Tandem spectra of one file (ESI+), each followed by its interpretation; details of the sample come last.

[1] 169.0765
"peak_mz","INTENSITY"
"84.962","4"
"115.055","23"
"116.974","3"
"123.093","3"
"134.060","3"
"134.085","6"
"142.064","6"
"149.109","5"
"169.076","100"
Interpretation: The ion is C11H9N2+. A better scan would help confirm this. It comes off at 3.1 min.

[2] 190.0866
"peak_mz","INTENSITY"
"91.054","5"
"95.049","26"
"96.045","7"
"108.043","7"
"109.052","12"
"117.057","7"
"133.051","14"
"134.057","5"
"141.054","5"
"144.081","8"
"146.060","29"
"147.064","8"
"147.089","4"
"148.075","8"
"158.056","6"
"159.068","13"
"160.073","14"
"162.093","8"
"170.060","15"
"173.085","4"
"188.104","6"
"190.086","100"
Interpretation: Neutral losses: C2H2O to 148.075, CH2O2 to 144.081. Best ion formula, uncertain: C11H12NO2+. This ion alone may not settle the call. Confidence 0.80. It comes off at 3.2 min.

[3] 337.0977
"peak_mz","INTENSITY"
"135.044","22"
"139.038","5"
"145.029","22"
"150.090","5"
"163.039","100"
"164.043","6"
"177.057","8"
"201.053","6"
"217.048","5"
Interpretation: Candidate ion formulas, none certain: C14H17N4O4S+ (93% of fragment height). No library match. It comes off at 3.3 min.

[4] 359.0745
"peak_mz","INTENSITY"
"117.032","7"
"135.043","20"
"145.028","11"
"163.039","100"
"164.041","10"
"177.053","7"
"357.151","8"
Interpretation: Likely formula C16H16O8 ([M+Na]+, ion C16H16NaO8+). Class: Cinnamic acids and derivatives. This ion alone may not settle the call. Confidence 0.76. It comes off at 3.4 min.

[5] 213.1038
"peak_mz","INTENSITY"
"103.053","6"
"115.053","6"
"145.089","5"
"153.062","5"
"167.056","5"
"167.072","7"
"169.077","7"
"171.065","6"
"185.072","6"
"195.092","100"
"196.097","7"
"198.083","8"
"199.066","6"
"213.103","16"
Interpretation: Neutral losses: H2O to 195.092. Best ion formula, uncertain: C13H13N2O+. The call may need more than this one scan. Confidence 0.69. It comes off at 3.5 min.
Structure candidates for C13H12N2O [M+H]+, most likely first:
- Cordysinin C, CC(O)c1nccc2c1[nH]c1ccccc12, p=0.09
- 2-(1H-perimidin-2-yl)ethanol, OCCC1=Nc2cccc3cccc(c23)N1, p=0.03
- 2-(9H-beta-Carbolin-1-yl)ethanol, OCCc1nccc2c1[nH]c1ccccc12, p=0.03
- other, p=0.85

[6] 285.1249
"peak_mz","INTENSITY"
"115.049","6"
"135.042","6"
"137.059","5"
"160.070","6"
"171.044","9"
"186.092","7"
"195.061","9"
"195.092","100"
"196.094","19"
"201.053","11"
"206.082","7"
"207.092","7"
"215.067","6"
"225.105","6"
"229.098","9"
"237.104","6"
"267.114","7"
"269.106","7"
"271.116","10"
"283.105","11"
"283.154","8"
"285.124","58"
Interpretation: Small ions: 115.049 C4H7N2O2+. No confident formula. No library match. It comes off at 3.5 min.

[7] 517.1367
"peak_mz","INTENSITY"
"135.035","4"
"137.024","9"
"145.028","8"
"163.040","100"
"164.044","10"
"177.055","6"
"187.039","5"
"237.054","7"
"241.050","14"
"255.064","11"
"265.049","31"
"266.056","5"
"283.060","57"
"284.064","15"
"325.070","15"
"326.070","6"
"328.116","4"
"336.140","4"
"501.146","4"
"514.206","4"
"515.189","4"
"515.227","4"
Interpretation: Assigned ions: 283.060 C16H11O5+, 265.049 C16H9O4+, 163.040 C9H7O3+. [M+H]+ of C25H24O12; a weak lead is Isochlorogenic acid A, O=C(C=Cc1ccc(O)c(O)c1)OC1CC(O)(C(=O)O)CC(OC(=O)C=Cc2ccc(O)c(O)c2)C1O or something close to it. Confidence 0.67. It comes off at 3.6 min.
Structure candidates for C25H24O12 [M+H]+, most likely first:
- O=C(C=Cc1ccc2c(c1)OC(=O)CC(c1ccc(O)c(O)c1)O2)OC1CC(O)(C(=O)O)CC(O)C1O (in silico), p=0.08
- Cynarin, O=C(C=Cc1ccc(O)c(O)c1)OC1CC(OC(=O)C=Cc2ccc(O)c(O)c2)(C(=O)O)CC(O)C1O, p=0.07
- 3,4-di-O-caffeoylquinic acid, O=C(C=Cc1ccc(O)c(O)c1)OC1CC(O)(C(=O)O)CC(O)C1OC(=O)C=Cc1ccc(O)c(O)c1, p=0.06
- Isochlorogenic acid A, O=C(C=Cc1ccc(O)c(O)c1)OC1CC(O)(C(=O)O)CC(OC(=O)C=Cc2ccc(O)c(O)c2)C1O, p=0.05
- other, p=0.74

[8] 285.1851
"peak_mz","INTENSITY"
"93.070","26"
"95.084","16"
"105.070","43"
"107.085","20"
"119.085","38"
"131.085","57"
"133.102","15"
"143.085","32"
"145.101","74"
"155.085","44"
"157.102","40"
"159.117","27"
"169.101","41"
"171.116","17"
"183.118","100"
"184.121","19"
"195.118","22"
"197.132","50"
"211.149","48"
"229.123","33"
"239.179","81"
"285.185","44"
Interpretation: Neutral losses: CH2O2 to 239.179, C4H8 to 229.123. Fragment formulas: 239.179 C18H23+, 145.101 C11H13+. The ion is C19H25O2+. Confidence 0.99. It comes off at 3.8 min.

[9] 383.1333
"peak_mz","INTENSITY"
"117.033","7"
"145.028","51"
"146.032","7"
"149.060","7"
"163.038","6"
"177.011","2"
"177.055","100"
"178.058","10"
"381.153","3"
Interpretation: Fragment formulas: 177.055 C10H9O3+, 149.060 C9H9O2+, 145.028 C9H5O2+, 117.033 C8H5O+. [M+H]+ of C18H22O9; a weak lead is Methyl 3-O-feruloylquinate, COC(=O)C1(O)CC(O)C(O)C(OC(=O)C=Cc2ccc(O)c(OC)c2)C1 or something close to it. Confidence 0.52. It comes off at 3.8 min.
Structure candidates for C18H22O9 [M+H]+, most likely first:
- Methyl 3-O-feruloylquinate, COC(=O)C1(O)CC(O)C(O)C(OC(=O)C=Cc2ccc(O)c(OC)c2)C1, p=0.20
- COC(=O)C1(O)CC(O)C(OC(=O)C=Cc2ccc(O)c(OC)c2)C(O)C1, p=0.11
- other, p=0.69

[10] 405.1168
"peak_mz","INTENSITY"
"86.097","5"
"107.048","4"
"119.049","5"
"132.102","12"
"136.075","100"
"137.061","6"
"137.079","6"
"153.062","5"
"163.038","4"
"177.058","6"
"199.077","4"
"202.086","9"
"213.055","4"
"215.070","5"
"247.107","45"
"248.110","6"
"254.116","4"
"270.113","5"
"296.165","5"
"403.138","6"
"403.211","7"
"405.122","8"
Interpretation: The ion is C18H22NaO9+. This ion alone may not settle the call. Much of the strong signal is not assigned to this ion. It comes off at 3.8 min.

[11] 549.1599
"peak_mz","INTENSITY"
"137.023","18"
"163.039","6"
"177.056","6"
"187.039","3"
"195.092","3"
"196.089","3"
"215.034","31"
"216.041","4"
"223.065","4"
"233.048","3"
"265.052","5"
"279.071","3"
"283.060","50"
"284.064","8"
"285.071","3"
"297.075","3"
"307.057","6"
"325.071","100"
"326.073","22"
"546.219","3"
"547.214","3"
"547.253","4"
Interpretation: Best ion formula, uncertain: C26H29O13+. Confidence 0.50. It comes off at 3.8 min.

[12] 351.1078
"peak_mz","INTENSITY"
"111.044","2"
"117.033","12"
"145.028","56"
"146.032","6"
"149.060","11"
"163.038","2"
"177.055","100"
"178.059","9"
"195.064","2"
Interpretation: The ion is C17H19O8+. Class: Cinnamic acids and derivatives. Confidence 1.00. It comes off at 3.9 min.
Structure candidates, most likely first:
- 3-O-Feruloylquinic acid, COc1cc(C=CC(=O)OC2CC(O)(C(=O)O)CC(O)C2O)ccc1O as [M+H-H2O]+, p=0.30
- 3-Feruloyl-1,5-quinolactone, COc1cc(C=CC(=O)OC2CC3(O)CC(OC3=O)C2O)ccc1O as [M+H]+, p=0.10
- 4-Feruloyl-1,5-quinolactone, COc1cc(C=CC(=O)OC2C(O)CC3(O)CC2OC3=O)ccc1O as [M+H]+, p=0.08
- 4-Feruloylquinic acid, COc1cc(C=CC(=O)OC2C(O)CC(O)(C(=O)O)CC2O)ccc1O as [M+H-H2O]+, p=0.07
- COc1cc(C=CC(=O)OC2CC(C(=O)O)=CC(O)C2O)ccc1O as [M+H]+, p=0.04
- other, p=0.41

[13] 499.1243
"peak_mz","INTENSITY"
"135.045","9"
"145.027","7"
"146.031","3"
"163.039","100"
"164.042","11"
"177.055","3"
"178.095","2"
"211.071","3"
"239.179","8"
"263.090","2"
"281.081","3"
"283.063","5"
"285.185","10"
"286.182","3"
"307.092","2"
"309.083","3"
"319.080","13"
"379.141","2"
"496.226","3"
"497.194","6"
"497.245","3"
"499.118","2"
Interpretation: No confident formula. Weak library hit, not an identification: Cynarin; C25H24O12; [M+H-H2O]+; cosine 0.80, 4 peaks. It comes off at 4.0 min.

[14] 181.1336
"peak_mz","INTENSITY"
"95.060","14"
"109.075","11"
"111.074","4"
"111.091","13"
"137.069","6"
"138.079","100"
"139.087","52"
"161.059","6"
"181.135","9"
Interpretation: Best ion formula, uncertain: C10H17N2O+. The call may need more than this one scan. Confidence 0.81. It comes off at 4.0 min.
Structure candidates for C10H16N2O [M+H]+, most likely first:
- 5,6-dimethyl-3-(2-methylpropyl)-1H-pyrazin-2-one, Cc1nc(CC(C)C)c(=O)[nH]c1C, p=0.07
- 1,6-dimethyl-3-(2-methylpropyl)pyrazin-2-one, Cc1cnc(CC(C)C)c(=O)n1C, p=0.03
- other, p=0.90

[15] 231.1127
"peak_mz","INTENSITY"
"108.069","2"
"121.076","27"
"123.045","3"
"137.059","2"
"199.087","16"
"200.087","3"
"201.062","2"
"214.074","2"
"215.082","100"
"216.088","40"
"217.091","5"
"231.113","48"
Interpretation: Neutral losses: CH4O to 199.087. Peaks explained: 215.082 C12H11N2O2+, 199.087 C12H11N2O+, 121.076 C7H9N2+. Likely formula C13H14N2O2 ([M+H]+, ion C13H15N2O2+). Confidence 0.85. It comes off at 4.0 min.
Structure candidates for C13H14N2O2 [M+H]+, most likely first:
- 2-methoxy-4-[(E)-2-(5-methyl-1H-pyrazol-3-yl)ethenyl]phenol, COc1cc(C=Cc2cc(C)[nH]n2)ccc1O, p=0.08
- 3-methoxy-4-[(E)-2-(5-methyl-1H-pyrazol-3-yl)ethenyl]phenol, COc1cc(O)ccc1C=Cc1cc(C)[nH]n1, p=0.05
- 2-methoxy-5-[2-(5-methyl-1H-pyrazol-3-yl)ethenyl]phenol, COc1ccc(C=Cc2cc(C)[nH]n2)cc1O, p=0.04
- other, p=0.83

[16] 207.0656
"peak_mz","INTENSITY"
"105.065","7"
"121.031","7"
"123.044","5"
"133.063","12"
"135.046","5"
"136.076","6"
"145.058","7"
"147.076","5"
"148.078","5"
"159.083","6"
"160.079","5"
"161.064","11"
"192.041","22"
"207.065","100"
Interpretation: The ion is C11H11O4+. It comes off at 4.1 min.

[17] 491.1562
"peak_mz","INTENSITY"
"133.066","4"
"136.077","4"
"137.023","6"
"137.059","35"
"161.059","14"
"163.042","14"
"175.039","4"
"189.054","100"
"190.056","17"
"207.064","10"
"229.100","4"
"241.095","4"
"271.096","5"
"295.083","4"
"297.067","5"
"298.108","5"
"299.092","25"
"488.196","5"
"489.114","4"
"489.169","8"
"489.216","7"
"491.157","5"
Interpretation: Fragments: 189.054 C11H9O3+, 137.059 C8H9O2+. Best ion formula, uncertain: C24H27O11+. Confidence 0.58. It comes off at 4.1 min.

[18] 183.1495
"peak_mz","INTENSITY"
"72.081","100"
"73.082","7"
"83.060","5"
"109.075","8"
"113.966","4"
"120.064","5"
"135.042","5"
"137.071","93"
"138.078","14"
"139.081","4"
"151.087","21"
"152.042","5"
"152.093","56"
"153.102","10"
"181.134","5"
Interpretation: Small ions: 109.075 C6H9N2+, 83.060 C4H7N2+, 72.081 C4H10N+. No confident formula. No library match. It comes off at 4.1 min.

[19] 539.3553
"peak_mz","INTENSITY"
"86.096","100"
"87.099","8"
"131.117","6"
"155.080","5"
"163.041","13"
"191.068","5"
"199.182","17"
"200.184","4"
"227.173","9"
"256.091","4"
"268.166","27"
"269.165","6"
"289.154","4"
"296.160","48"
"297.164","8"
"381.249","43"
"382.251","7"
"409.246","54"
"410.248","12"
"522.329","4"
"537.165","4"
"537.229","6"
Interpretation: Small ions: 86.096 C5H12N+. Possible markers: 86.096 (leucine or isoleucine immonium). No confident formula. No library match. It comes off at 4.5 min.

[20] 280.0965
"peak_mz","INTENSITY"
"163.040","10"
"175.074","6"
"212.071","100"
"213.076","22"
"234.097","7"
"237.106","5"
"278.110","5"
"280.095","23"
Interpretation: No confident formula. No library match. It comes off at 4.6 min.

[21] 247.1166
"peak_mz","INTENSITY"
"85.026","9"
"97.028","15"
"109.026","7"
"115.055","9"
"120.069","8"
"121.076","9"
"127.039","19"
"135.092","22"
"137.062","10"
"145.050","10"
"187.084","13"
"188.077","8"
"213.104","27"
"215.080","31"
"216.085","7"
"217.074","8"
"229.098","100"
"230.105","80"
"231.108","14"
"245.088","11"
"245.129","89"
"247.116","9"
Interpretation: Small ions: 135.092 C8H11N2+, 127.039 C6H7O3+, 121.076 C7H9N2+. No confident formula. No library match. It comes off at 4.6 min.

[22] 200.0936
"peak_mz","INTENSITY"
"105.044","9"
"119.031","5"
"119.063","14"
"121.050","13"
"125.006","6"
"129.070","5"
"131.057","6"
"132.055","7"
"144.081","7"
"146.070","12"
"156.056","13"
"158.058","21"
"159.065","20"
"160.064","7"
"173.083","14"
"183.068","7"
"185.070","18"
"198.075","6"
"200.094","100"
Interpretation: Neutral losses: HCN to 173.083. The ion is C10H10N5+. It comes off at 4.7 min.

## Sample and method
Source given for the study: food metagenome
MS platform: maXis
Preparation in this study: Standard ethanol extraction; C18 reversed-phase UHPLC; Bruker maXis Impact QTOF, positive polarity data-dependent LC-MS/MS.
Sample: material: Copper Moon Kenyan coffee beans raw; method: dilution 1x; extract: ethanol
Study: GFOP - Food - Plate16 fruit/veg
Accession: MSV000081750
